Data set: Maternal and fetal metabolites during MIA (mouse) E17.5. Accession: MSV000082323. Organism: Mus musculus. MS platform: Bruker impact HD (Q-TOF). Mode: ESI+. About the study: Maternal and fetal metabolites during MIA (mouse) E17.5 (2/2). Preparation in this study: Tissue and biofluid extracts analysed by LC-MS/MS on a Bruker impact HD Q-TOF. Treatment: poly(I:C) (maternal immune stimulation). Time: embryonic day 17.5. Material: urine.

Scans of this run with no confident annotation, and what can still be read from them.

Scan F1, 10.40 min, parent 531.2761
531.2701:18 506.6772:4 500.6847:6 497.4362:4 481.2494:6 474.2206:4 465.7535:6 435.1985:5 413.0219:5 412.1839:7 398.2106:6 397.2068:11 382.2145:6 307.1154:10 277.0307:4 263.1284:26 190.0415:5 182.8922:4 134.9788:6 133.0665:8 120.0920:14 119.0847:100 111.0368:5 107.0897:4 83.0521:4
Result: Ion formula probably C34H35N4O2+. Another ion of the same compound would help confirm this. Estimated probability 0.54.
Peak formulas, by exact mass: 119.0847 C9H11+; 263.1284 C16H15N4+; 382.2145 C27H28NO+; 398.2106 C27H28NO2+; 412.1839 C29H22N3+; 474.2206 C31H28N3O2+ loss of C3H7N; 531.2701 C34H35N4O2+ (precursor)

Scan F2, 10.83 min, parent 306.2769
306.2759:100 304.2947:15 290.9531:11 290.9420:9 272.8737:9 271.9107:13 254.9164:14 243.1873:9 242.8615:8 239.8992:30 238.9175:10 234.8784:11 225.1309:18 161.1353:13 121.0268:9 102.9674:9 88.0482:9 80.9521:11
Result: Ion formula C18H37NNaO+; adduct and structure open. Another ion of the same compound would help confirm this. Some main peaks are unassigned, so the spectrum may be mixed.

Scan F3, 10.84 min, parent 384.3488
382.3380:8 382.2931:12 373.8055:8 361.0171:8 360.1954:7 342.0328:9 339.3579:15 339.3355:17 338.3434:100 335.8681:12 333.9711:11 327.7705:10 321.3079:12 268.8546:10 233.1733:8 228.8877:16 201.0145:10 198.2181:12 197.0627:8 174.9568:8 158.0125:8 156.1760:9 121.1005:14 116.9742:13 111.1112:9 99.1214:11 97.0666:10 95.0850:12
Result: Ion formula probably C23H46NO3+.

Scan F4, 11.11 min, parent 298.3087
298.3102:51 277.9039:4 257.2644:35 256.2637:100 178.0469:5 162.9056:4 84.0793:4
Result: Ion formula probably C19H40NO+. A better scan would help confirm this. Estimated probability 0.89.
Peak formulas, by exact mass: 256.2637 C16H34NO+ loss of C3H6; 298.3102 C19H40NO+ (precursor)
Possible structures for C19H39NO [M+H]+ (probability): Tridemorph, CCCCCCCCCCCCCN1CC(C)OC(C)C1: 42%; other: 58%

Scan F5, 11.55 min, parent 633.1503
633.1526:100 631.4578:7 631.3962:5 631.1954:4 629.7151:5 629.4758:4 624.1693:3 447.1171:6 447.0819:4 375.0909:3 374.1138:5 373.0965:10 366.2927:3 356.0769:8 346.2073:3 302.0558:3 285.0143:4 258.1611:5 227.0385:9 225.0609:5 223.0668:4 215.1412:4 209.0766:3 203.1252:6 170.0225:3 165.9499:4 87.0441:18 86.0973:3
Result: Not annotated.

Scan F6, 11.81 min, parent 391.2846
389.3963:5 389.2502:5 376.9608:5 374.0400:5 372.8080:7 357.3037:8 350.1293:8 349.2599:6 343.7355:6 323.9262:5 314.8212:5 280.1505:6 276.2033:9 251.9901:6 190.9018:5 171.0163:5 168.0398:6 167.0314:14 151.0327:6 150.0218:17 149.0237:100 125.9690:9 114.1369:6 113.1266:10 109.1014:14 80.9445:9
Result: Likely formula C24H38O4 ([M+H]+, ion C24H39O4+). Likely class: Benzene and substituted derivatives. Estimated probability 0.89.
Peak formulas, by exact mass: 109.1014 C8H13+; 149.0237 C8H5O3+

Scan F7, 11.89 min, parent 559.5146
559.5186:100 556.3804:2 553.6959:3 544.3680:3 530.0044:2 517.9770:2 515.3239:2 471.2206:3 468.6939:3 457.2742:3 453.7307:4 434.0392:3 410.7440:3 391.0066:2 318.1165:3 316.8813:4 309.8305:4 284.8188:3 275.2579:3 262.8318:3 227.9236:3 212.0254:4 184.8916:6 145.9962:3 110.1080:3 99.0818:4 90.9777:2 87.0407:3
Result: Ion formula probably C34H68N2NaO2+. Another ion of the same compound would help confirm this.

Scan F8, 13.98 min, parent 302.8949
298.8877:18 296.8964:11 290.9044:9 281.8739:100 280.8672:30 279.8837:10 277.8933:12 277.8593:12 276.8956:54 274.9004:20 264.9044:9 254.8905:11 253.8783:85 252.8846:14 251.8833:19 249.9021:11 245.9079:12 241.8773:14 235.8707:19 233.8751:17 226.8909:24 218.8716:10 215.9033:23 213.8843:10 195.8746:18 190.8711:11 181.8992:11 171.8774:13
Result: Mass differences fit CO to 274.9004, CH4S to 254.8905.
